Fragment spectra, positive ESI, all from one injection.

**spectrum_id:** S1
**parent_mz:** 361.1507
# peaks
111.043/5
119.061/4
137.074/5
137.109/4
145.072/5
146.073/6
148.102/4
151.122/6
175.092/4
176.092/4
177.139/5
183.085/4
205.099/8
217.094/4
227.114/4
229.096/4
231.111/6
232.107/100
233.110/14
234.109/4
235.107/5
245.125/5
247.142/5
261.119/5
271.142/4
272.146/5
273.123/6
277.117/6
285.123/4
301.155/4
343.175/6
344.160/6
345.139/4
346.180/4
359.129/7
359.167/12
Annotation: Precursor loses C5H7NO3 to 232.107. Formula candidates: C17H21N4O5+ (77% of fragment height). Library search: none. Retention time: 1.5 min.

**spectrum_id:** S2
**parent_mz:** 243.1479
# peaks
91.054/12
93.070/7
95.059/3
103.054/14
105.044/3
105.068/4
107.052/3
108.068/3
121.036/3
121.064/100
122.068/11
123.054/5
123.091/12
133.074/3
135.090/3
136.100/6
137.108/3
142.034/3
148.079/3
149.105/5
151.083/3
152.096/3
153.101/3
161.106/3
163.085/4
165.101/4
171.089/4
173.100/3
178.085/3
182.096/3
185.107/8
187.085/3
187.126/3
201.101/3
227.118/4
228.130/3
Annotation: Formula candidates: C15H19N2O+ (80% of fragment height). Top candidate: [M+H]+ of C15H18N2O. Assuming C15H19N2O+: assigned ions: 185.107 C12H13N2+, 123.091 C7H11N2+, 123.054 C6H7N2O+, 121.064 C8H9O+, 105.068 C8H9+, 103.054 C8H7+, 93.070 C7H9+, 91.054 C7H7+. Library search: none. Retention time: 1.4 min.

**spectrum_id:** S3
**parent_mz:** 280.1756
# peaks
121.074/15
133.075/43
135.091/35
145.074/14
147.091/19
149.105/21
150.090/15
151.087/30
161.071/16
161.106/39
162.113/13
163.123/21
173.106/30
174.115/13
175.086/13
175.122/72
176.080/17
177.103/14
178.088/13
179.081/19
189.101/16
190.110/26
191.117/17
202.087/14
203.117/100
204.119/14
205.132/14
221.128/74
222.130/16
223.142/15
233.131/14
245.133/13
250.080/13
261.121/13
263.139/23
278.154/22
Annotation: No confident formula. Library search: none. Retention time: 0.9 min.

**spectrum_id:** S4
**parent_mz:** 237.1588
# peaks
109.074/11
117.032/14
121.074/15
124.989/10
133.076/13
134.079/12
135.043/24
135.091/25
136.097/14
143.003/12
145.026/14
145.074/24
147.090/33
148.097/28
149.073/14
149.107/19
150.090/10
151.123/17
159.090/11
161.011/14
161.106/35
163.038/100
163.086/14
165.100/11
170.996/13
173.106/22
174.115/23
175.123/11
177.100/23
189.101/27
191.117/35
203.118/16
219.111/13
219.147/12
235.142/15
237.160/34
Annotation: Precursor loses H2O to 219.147, C2H6O to 191.117. Low-mass fragments fit 151.123 C9H15N2+. No confident formula. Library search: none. Retention time: 2.1 min.

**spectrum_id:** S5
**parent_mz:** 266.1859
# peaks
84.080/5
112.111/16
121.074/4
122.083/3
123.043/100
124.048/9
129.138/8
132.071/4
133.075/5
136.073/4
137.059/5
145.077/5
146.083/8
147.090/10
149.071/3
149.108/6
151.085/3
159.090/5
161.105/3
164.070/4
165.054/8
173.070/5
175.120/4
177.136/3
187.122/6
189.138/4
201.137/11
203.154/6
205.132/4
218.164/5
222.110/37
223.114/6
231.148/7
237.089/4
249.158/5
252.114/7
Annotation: Low-mass fragments fit 129.138 C7H17N2+, 112.111 C7H14N+, 84.080 C5H10N+. No confident formula. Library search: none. Retention time: 1.5 min.

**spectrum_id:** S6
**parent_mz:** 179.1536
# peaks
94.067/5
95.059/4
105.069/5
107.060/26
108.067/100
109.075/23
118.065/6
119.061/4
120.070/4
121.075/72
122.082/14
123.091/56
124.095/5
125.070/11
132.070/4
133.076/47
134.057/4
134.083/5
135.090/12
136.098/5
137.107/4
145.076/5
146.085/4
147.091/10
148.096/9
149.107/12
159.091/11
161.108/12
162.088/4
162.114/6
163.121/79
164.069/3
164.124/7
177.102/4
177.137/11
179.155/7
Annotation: Likely formula C11H18N2 ([M+H]+, ion C11H19N2+). Confidence 0.73. Retention time: 0.9 min.
Peak formulas, by exact mass: 179.155 = C11H19N2+ (precursor) | 163.121 = C10H15N2+ (loss of CH4) | 137.107 = C8H13N2+ (loss of C3H6) | 123.091 = C7H11N2+ (loss of C4H8) | 121.075 = C7H9N2+ (loss of C4H10) | 109.075 = C6H9N2+ (loss of C5H10) | 107.060 = C6H7N2+ (loss of C5H12) | 105.069 = C8H9+ (loss of C3H10N2) | 95.059 = C5H7N2+ (loss of C6H12)

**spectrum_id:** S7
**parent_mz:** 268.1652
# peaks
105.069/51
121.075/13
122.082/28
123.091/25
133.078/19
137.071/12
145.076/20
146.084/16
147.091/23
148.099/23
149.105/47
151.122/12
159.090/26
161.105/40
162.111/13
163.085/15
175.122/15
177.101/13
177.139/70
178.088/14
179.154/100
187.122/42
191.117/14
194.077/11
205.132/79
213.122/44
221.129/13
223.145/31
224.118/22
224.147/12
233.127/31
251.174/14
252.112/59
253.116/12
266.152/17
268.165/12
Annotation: Tentative composition C13H22N3O3+. Confidence 0.59. Retention time: 1.3 min.
Peak formulas, by exact mass: 268.165 = C13H22N3O3+ (precursor) | 233.127 = C13H17N2O2+ (loss of H2O + NH3) | 223.145 = C12H19N2O2+ (loss of CH3NO) | 221.129 = C12H17N2O2+ (loss of CH5NO) | 213.122 = C10H17N2O3+ (loss of C3H5N) | 205.132 = C12H17N2O+ (loss of CH5NO2) | 191.117 = C11H15N2O+ (loss of C2H7NO2) | 187.122 = C12H15N2+ (loss of CH7NO3) | 179.154 = C11H19N2+ (loss of C2H3NO3) | 177.139 = C11H17N2+ (loss of C2H5NO3) | 177.101 = C10H13N2O+ (loss of C3H9NO2) | 175.122 = C11H15N2+ (loss of C2H7NO3) | 163.085 = C9H11N2O+ (loss of C4H11NO2) | 161.105 = C10H13N2+ (loss of C3H9NO3) | 159.090 = C10H11N2+ (loss of C3H11NO3) | 151.122 = C9H15N2+ (loss of C4H7NO3) | 145.076 = C9H9N2+ (loss of C4H13NO3) | 137.071 = C7H9N2O+ (loss of C6H13NO2) | 123.091 = C7H11N2+ (loss of C6H11NO3) | 121.075 = C7H9N2+ (loss of C6H13NO3) | 105.069 = C8H9+ (loss of C5H13N3O3)

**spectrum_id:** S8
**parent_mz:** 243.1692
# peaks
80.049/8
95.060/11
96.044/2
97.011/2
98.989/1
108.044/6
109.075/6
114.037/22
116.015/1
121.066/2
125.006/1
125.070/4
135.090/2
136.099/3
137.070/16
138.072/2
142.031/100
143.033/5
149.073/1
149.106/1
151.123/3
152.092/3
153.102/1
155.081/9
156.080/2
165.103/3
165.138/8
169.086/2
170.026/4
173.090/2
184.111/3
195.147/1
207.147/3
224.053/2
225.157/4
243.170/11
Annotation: Low-mass fragments fit 165.138 C10H17N2+, 95.060 C5H7N2+, 80.049 C5H6N+. No confident formula. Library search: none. Retention time: 0.9 min.

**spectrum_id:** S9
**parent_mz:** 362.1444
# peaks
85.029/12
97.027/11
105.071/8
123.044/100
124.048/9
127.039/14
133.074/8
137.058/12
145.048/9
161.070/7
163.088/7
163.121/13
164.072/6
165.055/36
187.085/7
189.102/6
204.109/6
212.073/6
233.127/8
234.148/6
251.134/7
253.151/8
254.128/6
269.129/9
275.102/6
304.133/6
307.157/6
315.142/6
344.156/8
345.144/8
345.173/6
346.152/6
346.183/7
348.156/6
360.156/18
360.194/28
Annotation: Tentative composition C15H24NO9+. Confidence 0.88. Retention time: 1.7 min.
Peak formulas, by exact mass: 165.055 = C9H9O3+ (loss of C6H15NO6) | 145.048 = C6H9O4+ | 137.058 = C8H9O2+ | 127.039 = C6H7O3+ | 123.044 = C7H7O2+ | 105.071 = C8H9+ | 97.027 = C5H5O2+ | 85.029 = C4H5O2+

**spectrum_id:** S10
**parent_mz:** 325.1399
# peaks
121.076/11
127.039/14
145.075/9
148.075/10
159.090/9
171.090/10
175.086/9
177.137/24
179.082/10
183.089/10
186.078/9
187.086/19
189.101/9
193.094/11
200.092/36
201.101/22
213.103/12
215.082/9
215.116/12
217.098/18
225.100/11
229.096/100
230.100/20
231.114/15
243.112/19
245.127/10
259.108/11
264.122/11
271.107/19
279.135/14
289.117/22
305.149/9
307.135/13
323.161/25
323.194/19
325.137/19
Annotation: Likely formula C15H20N2O6 ([M+H]+, ion C15H21N2O6+). Confidence 0.86. Retention time: 1.7 min.
Peak formulas, by exact mass: 325.137 = C15H21N2O6+ (precursor) | 289.117 = C15H17N2O4+ (loss of 2 H2O) | 279.135 = C14H19N2O4+ (loss of CH2O2) | 271.107 = C15H15N2O3+ (loss of 3 H2O) | 264.122 = C14H18NO4+ (loss of CH3NO2) | 259.108 = C14H15N2O3+ (loss of CH6O3) | 245.127 = C14H17N2O2+ (loss of CH4O4) | 243.112 = C14H15N2O2+ (loss of CH6O4) | 231.114 = C13H15N2O2+ (loss of C2H6O4) | 229.096 = C13H13N2O2+ (loss of C2H8O4) | 225.100 = C14H13N2O+ (loss of CH8O5) | 215.116 = C13H15N2O+ (loss of C2H6O5) | 215.082 = C12H11N2O2+ (loss of C3H10O4) | 213.103 = C13H13N2O+ (loss of C2H8O5) | 201.101 = C12H13N2O+ (loss of C3H8O5) | 200.092 = C9H14NO4+ (loss of C6H7NO2) | 189.101 = C11H13N2O+ (loss of C4H8O5) | 187.086 = C11H11N2O+ (loss of C4H10O5) | 179.082 = C9H11N2O2+ (loss of C6H10O4) | 177.137 = C11H17N2+ (loss of C4H4O6) | 175.086 = C10H11N2O+ (loss of C5H10O5) | 171.090 = C11H11N2+ (loss of C4H10O6) | 159.090 = C10H11N2+ (loss of C5H10O6) | 148.075 = C9H10NO+ (loss of C6H11NO5) | 145.075 = C9H9N2+ (loss of C6H12O6) | 127.039 = C6H7O3+ (loss of C9H14N2O3) | 121.076 = C7H9N2+

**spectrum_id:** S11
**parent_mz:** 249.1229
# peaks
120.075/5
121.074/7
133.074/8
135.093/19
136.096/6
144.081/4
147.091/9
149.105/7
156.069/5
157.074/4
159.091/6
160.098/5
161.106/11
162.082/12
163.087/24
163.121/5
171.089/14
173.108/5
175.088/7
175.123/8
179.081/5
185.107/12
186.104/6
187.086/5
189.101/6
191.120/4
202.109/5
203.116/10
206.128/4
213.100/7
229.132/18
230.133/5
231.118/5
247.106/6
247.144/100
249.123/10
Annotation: The ion is C11H18N2NaO3+. Another ion of the same compound would help confirm this. Retention time: 1.8 min.

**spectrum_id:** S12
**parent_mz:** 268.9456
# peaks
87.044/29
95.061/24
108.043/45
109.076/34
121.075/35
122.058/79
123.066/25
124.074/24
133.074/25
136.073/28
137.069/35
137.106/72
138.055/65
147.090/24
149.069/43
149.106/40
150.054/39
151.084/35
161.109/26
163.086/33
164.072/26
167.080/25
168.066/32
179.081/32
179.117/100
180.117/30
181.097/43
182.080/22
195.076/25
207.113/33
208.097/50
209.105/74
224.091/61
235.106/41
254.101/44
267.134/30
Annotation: No confident formula. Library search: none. Retention time: 0.3 min.

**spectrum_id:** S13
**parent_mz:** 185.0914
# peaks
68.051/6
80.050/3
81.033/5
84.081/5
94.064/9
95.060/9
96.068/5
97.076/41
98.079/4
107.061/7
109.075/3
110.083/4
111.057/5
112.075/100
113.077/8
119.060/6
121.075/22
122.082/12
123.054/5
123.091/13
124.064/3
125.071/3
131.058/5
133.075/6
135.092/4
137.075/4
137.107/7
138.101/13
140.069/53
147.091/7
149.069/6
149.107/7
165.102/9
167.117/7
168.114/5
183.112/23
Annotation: Likely formula C8H12N2O3 ([M+H]+, ion C8H13N2O3+). Confidence 0.83. Retention time: 0.4 min.
Peak formulas, by exact mass: 149.069 = C8H9N2O+ (loss of 2 H2O) | 140.069 = C7H10NO2+ (loss of CH3NO) | 131.058 = C8H7N2+ (loss of 3 H2O) | 123.091 = C7H11N2+ (loss of CH2O3) | 123.054 = C6H7N2O+ (loss of C2H6O2) | 121.075 = C7H9N2+ (loss of CH2O2 + H2O) | 119.060 = C7H7N2+ (loss of CH6O3) | 112.075 = C6H10NO+ (loss of C2H3NO2) | 107.061 = C6H7N2+ (loss of C2H6O3) | 97.076 = C5H9N2+ (loss of C3H4O3) | 95.060 = C5H7N2+ (loss of C3H6O3) | 94.064 = C6H8N+ (loss of C2H5NO3) | 84.081 = C5H10N+ (loss of C3H3NO3) | 81.033 = C5H5O+ (loss of C3H8N2O2) | 68.051 = C4H6N+ (loss of C4H7NO3)
Chance of each structure for C8H12N2O3 [M+H]+: 2,3-dioxo-3-piperidin-4-ylpropanamide, NC(=O)C(=O)C(=O)C1CCNCC1 (0.14) | something else (0.86)

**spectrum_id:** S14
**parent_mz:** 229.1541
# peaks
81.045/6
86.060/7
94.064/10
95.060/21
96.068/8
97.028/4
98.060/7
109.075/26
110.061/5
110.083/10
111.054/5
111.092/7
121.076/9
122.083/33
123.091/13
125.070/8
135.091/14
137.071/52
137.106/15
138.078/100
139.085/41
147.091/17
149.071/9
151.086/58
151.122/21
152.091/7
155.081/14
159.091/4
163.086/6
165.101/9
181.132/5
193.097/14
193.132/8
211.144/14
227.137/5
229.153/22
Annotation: Likely formula C11H20N2O3 ([M+H]+, ion C11H21N2O3+). This scan alone may not settle the call. Confidence 0.87. Retention time: 0.5 min.
Peak formulas, by exact mass: 229.153 = C11H21N2O3+ (precursor) | 211.144 = C11H19N2O2+ (loss of H2O) | 193.132 = C11H17N2O+ (loss of 2 H2O) | 181.132 = C10H17N2O+ (loss of CH4O2) | 165.101 = C9H13N2O+ (loss of C2H8O2) | 163.086 = C9H11N2O+ (loss of C2H10O2) | 159.091 = C10H11N2+ (loss of CH10O3) | 155.081 = C7H11N2O2+ (loss of C4H10O) | 151.122 = C9H15N2+ (loss of C2H6O3) | 151.086 = C8H11N2O+ (loss of C3H10O2) | 149.071 = C8H9N2O+ (loss of C3H12O2) | 139.085 = C7H11N2O+ (loss of C4H10O2) | 137.106 = C8H13N2+ (loss of C3H8O3) | 125.070 = C6H9N2O+ (loss of C5H12O2) | 123.091 = C7H11N2+ (loss of C4H10O3) | 121.076 = C7H9N2+ (loss of C4H12O3) | 111.092 = C6H11N2+ (loss of C5H10O3) | 111.054 = C5H7N2O+ (loss of C6H14O2) | 110.061 = C6H8NO+ (loss of C5H13NO2) | 109.075 = C6H9N2+ (loss of C5H12O3) | 98.060 = C5H8NO+ (loss of C6H13NO2) | 97.028 = C5H5O2+ (loss of C6H16N2O) | 95.060 = C5H7N2+ (loss of C6H14O3) | 94.064 = C6H8N+ (loss of C5H13NO3) | 86.060 = C4H8NO+ (loss of C7H13NO2) | 81.045 = C4H5N2+ (loss of C7H16O3)

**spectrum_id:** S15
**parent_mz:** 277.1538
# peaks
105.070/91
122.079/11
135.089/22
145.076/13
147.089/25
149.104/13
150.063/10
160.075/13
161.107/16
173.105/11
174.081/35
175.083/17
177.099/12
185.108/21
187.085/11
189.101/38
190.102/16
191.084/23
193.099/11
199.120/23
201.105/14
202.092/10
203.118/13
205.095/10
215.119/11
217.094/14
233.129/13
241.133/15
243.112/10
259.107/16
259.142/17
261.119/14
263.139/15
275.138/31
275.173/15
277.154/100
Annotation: The ion is C15H21N2O3+. This scan alone may not settle the call. Confidence 0.93. Retention time: 1.4 min.
Peak formulas, by exact mass: 277.154 = C15H21N2O3+ (precursor) | 263.139 = C14H19N2O3+ (loss of CH2) | 259.142 = C15H19N2O2+ (loss of H2O) | 243.112 = C14H15N2O2+ (loss of CH6O) | 241.133 = C15H17N2O+ (loss of 2 H2O) | 233.129 = C13H17N2O2+ (loss of C2H4O) | 217.094 = C12H13N2O2+ (loss of C3H8O) | 215.119 = C13H15N2O+ (loss of C2H6O2) | 205.095 = C11H13N2O2+ (loss of C4H8O) | 203.118 = C12H15N2O+ (loss of C3H6O2) | 189.101 = C11H13N2O+ (loss of C4H8O2) | 187.085 = C11H11N2O+ (loss of C4H10O2) | 185.108 = C12H13N2+ (loss of C3H8O3) | 173.105 = C11H13N2+ (loss of C4H8O3) | 161.107 = C10H13N2+ (loss of C5H8O3) | 160.075 = C10H10NO+ (loss of C5H11NO2) | 145.076 = C9H9N2+ (loss of C6H12O3) | 122.079 = C4H12NO3+ (loss of C11H9N) | 105.070 = C8H9+ (loss of C7H12N2O3)

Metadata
Species: Solanum tuberosum
Mass spectrometer: maXis
Preparation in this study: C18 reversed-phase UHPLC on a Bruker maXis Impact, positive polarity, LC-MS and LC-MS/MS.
Sample: method: C18 RP-UHPLC, positive mode, maXis Impact
Project: Food potato 2018
Keywords: Food, potato
